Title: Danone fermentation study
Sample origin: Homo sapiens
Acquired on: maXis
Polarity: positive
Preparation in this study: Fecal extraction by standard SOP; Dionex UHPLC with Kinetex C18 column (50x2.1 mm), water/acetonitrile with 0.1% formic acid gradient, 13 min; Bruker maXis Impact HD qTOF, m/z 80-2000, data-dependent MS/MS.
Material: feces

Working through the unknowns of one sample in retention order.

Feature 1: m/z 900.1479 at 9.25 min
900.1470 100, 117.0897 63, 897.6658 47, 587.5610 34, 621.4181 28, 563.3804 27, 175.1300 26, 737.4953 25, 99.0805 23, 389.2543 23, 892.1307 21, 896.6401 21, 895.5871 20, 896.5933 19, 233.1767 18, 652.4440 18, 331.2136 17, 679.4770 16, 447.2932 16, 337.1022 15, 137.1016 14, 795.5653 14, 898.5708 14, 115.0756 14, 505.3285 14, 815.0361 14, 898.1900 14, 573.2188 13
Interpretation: By mass alone: 115.0756 C6H11O2+, 99.0805 C6H11O+.

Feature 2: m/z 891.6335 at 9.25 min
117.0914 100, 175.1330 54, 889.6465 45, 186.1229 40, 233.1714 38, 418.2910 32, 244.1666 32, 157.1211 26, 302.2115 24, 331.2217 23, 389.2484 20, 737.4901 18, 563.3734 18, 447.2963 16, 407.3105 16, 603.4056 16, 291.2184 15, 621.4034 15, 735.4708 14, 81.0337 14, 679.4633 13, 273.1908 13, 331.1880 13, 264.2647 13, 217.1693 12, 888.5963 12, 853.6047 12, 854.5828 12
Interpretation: By mass alone: 117.0914 C6H13O2+, 81.0337 C5H5O+.

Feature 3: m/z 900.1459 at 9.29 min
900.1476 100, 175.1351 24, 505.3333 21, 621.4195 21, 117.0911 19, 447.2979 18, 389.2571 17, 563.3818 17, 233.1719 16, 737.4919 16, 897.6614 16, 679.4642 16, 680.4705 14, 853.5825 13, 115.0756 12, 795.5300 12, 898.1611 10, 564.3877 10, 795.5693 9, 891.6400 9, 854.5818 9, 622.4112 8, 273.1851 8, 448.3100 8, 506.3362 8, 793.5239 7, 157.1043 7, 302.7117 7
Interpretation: By mass alone: 117.0911 C6H13O2+, 115.0756 C6H11O2+.

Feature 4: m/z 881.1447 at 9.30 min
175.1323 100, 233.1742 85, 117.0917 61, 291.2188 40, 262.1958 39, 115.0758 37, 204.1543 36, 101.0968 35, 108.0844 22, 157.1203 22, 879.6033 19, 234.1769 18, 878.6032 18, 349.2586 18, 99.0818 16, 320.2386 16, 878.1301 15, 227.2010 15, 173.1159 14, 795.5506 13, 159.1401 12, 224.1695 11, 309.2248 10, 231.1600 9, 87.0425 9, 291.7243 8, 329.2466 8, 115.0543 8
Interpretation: By mass alone: 117.0917 C6H13O2+, 115.0758 C6H11O2+, 115.0543 C9H7+, 101.0968 C6H13O+.

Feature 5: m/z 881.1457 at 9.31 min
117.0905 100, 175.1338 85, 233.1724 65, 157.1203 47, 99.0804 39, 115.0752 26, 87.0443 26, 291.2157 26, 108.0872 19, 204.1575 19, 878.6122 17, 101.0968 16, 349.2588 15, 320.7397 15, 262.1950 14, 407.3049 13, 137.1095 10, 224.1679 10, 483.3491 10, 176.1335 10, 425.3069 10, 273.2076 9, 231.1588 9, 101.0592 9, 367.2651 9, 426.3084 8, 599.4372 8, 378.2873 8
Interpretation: By mass alone: 101.0968 C6H13O+, 99.0804 C6H11O+, 87.0443 C4H7O2+.

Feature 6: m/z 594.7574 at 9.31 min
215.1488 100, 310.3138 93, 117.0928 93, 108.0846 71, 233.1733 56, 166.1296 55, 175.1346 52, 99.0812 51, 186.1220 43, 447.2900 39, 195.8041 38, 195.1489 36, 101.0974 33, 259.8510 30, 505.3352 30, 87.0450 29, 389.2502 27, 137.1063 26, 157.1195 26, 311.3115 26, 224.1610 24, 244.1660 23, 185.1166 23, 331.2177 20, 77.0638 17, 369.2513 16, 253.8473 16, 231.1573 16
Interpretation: By mass alone: 137.1063 C8H13N2+, 99.0812 C6H11O+.

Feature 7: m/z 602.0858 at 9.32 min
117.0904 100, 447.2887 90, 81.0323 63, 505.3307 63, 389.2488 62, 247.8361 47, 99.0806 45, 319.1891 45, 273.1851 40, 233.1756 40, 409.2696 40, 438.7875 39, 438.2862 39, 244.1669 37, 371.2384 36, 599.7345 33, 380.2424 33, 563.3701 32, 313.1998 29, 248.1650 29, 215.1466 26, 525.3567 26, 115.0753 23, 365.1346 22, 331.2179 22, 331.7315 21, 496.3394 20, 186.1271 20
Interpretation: By mass alone: 115.0753 C6H11O2+, 99.0806 C6H11O+.

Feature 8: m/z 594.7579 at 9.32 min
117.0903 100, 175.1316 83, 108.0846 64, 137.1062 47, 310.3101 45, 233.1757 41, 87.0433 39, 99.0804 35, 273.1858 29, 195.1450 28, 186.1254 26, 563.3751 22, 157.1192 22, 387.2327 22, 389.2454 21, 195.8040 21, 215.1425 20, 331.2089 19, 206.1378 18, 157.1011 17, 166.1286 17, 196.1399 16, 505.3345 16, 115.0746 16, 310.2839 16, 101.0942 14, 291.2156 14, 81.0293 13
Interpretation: By mass alone: 157.1011 C12H13+, 137.1062 C8H13N2+, 87.0433 C4H7O2+.

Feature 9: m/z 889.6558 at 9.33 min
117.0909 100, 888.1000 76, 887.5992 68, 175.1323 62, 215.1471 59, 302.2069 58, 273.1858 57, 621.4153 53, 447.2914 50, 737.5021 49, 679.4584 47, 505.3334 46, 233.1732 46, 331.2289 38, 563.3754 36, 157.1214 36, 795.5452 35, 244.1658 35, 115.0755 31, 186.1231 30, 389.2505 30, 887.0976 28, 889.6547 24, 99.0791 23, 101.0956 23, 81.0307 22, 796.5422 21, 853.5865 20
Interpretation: By mass alone: 115.0755 C6H11O2+.

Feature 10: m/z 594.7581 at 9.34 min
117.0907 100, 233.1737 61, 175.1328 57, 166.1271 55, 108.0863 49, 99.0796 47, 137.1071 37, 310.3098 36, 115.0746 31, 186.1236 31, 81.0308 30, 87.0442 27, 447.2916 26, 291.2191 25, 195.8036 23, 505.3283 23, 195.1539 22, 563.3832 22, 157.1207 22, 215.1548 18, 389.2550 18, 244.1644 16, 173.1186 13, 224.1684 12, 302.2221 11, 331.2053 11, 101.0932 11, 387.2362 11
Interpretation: By mass alone: 137.1071 C8H13N2+, 87.0442 C4H7O2+.

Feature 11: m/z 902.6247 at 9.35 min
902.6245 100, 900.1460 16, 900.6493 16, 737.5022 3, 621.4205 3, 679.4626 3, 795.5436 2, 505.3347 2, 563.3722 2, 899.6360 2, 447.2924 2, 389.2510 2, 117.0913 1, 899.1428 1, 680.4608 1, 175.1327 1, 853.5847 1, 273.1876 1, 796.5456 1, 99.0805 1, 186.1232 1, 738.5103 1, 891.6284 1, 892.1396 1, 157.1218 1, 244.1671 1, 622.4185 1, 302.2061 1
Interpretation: By mass alone: 117.0913 C6H13O2+, 99.0805 C6H11O+.

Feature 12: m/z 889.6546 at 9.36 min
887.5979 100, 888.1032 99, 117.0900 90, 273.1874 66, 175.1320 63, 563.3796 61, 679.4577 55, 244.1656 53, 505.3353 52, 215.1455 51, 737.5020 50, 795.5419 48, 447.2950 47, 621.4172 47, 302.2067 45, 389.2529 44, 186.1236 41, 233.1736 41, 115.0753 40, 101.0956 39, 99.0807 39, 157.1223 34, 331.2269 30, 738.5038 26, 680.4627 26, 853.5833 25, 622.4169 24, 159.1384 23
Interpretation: By mass alone: 159.1384 C9H19O2+, 157.1223 C9H17O2+, 115.0753 C6H11O2+, 99.0807 C6H11O+.

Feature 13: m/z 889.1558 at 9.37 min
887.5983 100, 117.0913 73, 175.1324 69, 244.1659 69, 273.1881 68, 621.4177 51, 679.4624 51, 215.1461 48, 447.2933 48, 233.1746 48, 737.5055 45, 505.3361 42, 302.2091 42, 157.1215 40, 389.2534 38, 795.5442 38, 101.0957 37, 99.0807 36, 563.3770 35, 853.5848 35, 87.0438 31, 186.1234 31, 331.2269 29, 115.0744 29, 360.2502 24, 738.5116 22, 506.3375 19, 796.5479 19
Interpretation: By mass alone: 117.0913 C6H13O2+, 99.0807 C6H11O+, 87.0438 C4H7O2+.

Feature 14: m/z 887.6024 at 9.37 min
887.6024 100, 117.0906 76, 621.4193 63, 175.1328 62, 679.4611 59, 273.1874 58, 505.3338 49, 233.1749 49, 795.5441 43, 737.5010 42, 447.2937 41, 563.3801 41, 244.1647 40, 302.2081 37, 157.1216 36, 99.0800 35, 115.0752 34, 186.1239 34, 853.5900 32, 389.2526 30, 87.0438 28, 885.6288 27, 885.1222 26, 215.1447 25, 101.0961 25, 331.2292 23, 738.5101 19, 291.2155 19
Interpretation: By mass alone: 101.0961 C6H13O+, 87.0438 C4H7O2+.

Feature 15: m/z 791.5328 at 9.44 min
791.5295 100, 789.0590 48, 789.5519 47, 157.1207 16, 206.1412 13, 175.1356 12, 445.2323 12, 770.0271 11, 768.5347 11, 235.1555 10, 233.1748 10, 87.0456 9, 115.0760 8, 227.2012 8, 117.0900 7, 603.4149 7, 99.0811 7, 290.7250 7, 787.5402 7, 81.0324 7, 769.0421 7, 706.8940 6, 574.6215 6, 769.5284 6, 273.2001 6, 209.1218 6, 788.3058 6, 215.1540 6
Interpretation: By mass alone: 115.0760 C6H11O2+, 99.0811 C6H11O+.
